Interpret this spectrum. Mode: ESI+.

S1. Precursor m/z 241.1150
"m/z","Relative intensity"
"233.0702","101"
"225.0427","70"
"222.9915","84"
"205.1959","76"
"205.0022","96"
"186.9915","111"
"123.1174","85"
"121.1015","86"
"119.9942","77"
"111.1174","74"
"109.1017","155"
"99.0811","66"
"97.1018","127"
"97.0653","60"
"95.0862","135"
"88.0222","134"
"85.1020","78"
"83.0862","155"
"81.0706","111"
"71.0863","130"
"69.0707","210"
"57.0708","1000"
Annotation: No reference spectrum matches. No formula scored well. Small ions: 99.0811 C6H11O+, 97.0653 C6H9O+, 85.1020 C6H13+, 83.0862 C6H11+, 81.0706 C6H9+, 71.0863 C5H11+, 69.0707 C5H9+, 57.0708 C4H9+. It comes off at 32.2 min.

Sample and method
Source given for the study: environmental samples
Study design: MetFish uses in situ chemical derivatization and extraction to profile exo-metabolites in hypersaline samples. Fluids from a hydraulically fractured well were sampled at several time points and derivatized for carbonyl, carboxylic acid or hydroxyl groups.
Material: fracking fluid
Method: amino acid targeted analysis
Study: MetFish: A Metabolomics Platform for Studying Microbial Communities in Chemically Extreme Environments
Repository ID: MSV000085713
